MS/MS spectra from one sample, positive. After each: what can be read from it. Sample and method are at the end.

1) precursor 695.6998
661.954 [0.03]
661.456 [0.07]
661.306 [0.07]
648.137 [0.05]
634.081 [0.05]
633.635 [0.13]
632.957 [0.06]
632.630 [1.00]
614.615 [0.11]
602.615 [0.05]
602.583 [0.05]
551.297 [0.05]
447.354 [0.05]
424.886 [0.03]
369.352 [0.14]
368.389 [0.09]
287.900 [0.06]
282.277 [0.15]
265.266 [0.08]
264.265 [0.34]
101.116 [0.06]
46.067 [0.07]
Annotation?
Candidate ion formulas, none certain: C44H91N2O3+ (49% of fragment height). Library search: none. Retention 1085 s.

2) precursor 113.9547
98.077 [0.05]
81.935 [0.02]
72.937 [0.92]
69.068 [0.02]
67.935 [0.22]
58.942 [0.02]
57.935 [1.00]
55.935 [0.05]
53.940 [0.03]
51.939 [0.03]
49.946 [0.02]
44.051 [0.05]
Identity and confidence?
Reads as inorganic or metal-containing ion. Retention 1114 s.

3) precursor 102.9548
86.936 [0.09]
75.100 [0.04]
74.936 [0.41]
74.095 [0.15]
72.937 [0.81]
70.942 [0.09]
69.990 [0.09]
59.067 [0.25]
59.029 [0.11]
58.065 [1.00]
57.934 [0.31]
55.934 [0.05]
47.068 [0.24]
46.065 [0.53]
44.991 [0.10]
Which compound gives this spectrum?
No formula scored well. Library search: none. Retention 1122 s.

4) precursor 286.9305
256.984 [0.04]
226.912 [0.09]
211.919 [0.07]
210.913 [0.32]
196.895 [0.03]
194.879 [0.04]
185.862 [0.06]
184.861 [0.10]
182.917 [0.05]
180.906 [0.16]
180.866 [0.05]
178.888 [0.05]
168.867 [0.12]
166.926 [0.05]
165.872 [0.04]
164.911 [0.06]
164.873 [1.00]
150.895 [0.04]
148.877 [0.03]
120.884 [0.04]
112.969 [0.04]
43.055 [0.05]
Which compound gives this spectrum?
Reads as inorganic or metal-containing ion. Retention 1108 s.

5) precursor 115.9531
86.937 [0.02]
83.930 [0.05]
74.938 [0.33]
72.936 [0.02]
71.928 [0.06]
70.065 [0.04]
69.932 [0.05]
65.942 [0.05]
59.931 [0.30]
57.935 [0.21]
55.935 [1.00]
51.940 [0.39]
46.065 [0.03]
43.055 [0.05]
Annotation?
Reads as inorganic or metal-containing ion. Retention 1120 s.

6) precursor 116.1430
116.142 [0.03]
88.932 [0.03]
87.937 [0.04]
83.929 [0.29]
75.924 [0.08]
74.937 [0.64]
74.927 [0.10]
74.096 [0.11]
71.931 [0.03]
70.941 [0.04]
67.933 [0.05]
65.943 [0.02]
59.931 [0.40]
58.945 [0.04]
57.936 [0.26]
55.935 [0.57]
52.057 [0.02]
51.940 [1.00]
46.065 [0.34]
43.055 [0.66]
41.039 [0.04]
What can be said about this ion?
Tentative composition C7H18N+. The call may need more than this one scan. Some main peaks are unassigned, so the spectrum may be mixed. Retention 1089 s.

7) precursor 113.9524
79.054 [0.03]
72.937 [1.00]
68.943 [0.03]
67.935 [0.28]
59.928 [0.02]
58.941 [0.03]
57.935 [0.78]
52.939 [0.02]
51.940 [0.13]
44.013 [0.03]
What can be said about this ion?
Reads as inorganic or metal-containing ion. Retention 1110 s.

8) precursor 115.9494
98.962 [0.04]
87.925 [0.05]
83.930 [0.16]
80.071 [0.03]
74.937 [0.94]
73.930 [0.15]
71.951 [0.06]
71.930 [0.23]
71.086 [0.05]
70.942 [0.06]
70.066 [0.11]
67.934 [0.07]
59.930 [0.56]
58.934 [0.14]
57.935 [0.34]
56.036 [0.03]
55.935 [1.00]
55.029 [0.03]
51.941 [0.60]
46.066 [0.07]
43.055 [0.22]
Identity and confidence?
No formula scored well. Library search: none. Retention 1117 s.

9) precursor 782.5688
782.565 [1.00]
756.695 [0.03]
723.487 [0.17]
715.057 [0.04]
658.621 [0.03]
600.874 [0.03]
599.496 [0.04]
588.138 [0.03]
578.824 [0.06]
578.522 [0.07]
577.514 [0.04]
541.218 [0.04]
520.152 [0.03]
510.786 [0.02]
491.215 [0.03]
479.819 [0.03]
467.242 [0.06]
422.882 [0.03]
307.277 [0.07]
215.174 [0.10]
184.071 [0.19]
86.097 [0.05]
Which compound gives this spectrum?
Tentative composition C42H82NNaO8P+. Retention 1072 s.

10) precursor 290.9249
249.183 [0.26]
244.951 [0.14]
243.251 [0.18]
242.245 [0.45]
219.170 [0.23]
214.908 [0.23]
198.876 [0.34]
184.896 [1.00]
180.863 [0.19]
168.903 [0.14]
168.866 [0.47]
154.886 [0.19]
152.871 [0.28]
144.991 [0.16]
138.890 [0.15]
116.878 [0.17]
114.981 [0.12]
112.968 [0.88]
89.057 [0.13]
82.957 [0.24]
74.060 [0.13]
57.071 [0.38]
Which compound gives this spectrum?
Small ions: 74.060 C3H8NO+, 57.071 C4H9+. No formula scored well. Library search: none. Retention 1109 s.

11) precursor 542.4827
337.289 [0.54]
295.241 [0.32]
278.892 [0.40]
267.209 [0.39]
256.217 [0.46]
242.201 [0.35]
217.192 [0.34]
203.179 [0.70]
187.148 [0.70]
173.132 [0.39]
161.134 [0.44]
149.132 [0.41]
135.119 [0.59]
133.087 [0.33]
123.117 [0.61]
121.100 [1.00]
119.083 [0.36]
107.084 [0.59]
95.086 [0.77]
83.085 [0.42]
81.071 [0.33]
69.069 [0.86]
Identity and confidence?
Small ions: 173.132 C13H17+, 149.132 C11H17+, 123.117 C9H15+, 121.100 C9H13+, 83.085 C6H11+, 69.069 C5H9+. No formula scored well. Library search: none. Retention 1112 s.

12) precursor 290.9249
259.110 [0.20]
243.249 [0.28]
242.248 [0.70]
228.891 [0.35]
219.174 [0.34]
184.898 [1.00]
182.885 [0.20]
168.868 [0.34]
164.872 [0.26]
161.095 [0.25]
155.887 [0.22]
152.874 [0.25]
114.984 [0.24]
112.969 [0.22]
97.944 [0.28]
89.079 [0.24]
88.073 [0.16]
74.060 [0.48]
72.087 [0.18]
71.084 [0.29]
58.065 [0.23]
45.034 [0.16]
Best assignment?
Small ions: 74.060 C3H8NO+, 71.084 C5H11+, 58.065 C3H8N+, 45.034 C2H5O+. No formula scored well. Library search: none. Retention 1077 s.

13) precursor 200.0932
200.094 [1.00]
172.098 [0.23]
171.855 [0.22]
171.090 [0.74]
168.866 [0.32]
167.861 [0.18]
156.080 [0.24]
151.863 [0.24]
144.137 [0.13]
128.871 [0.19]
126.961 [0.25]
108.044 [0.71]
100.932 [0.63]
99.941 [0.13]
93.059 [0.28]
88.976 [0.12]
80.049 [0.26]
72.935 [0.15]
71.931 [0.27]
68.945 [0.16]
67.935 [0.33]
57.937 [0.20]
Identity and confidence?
Mass differences fit CO to 172.098. Small ions: 171.090 C11H11N2+, 156.080 C11H10N+, 108.044 C6H6NO+, 80.049 C5H6N+. No formula scored well. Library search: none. Retention 1114 s.

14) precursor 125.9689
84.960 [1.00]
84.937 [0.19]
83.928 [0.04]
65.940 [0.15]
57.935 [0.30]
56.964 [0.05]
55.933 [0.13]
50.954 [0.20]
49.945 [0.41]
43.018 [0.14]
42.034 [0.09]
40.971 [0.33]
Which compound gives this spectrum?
No formula scored well. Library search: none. Retention 1113 s.

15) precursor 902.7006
902.694 [1.00] "precursor"
894.703 [0.06]
879.318 [0.10]
870.307 [0.05]
859.699 [0.05]
838.679 [0.11] "C53H93NO4P+ loss of CH2O2 + H2O"
835.666 [0.08]
835.569 [0.05]
834.599 [0.20]
776.723 [0.05] "C53H94NO2+ loss of CH3O5P"
774.497 [0.07]
767.623 [0.07]
755.602 [0.05] "C48H84O4P+ loss of C6H13NO3"
614.620 [0.05] "C42H80NO+"
612.466 [0.05]
504.837 [0.06]
430.908 [0.05]
257.189 [0.07] "C18H25O+"
226.951 [0.06]
185.072 [0.07]
184.074 [0.61] "C12H10NO+"
71.072 [0.18]
Best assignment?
A weak lead: PC O-46:7, C54H96NO7P, [M+H]+. Retention 1071 s.

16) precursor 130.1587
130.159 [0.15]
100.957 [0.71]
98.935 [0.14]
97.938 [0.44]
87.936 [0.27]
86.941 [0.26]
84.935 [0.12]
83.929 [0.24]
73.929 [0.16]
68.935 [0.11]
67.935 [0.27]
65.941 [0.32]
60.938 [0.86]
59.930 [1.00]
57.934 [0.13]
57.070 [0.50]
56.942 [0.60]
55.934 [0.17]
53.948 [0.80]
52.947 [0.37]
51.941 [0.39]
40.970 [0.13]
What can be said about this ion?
Tentative composition C8H20N+. Some main peaks are unassigned, so the spectrum may be mixed. Retention 1074 s.

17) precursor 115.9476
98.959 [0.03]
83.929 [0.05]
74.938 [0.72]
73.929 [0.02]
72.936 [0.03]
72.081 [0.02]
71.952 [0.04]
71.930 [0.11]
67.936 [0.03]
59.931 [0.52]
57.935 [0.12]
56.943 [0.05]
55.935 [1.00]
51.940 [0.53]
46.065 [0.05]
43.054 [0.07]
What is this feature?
Reads as inorganic or metal-containing ion. Retention 1120 s.

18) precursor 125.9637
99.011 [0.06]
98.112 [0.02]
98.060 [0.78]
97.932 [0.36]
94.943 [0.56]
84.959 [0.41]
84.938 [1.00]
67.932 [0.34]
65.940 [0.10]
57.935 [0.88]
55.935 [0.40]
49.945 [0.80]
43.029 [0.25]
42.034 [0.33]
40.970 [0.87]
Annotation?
Reads as inorganic or metal-containing ion. Retention 1095 s.

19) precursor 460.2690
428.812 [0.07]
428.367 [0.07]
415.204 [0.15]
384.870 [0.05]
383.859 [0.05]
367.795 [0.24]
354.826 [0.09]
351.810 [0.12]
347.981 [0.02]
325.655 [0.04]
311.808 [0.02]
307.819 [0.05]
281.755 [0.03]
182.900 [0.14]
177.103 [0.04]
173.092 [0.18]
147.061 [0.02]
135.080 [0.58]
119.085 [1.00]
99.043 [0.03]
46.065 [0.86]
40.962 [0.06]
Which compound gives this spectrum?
Small ions: 119.085 C9H11+, 46.065 C2H8N+. No formula scored well. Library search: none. Retention 1105 s.

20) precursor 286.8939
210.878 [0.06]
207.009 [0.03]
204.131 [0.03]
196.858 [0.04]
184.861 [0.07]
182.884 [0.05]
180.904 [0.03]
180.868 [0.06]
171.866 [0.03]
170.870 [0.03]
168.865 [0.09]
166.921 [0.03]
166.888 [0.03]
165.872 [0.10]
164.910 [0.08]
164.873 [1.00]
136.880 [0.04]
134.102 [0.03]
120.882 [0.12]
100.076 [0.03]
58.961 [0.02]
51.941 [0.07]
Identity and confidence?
Reads as inorganic or metal-containing ion. Retention 1119 s.

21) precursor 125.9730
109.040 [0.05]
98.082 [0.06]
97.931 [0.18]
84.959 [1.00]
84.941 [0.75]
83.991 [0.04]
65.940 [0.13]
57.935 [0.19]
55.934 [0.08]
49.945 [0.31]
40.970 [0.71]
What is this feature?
Reads as inorganic or metal-containing ion. Retention 1111 s.

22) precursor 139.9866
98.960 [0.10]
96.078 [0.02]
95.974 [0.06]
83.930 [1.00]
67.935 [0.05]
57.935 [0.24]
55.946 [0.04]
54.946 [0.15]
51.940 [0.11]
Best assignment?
Reads as inorganic or metal-containing ion. Retention 1124 s.

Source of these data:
Sample origin: Homo sapiens
Mass spectrometer: 6545 Q-TOF LC/MS
Study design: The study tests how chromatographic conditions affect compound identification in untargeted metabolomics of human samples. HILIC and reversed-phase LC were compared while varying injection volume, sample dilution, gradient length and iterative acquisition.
Sample metadata: dose: 5 uL injection; method: reversed-phase LC
Dataset: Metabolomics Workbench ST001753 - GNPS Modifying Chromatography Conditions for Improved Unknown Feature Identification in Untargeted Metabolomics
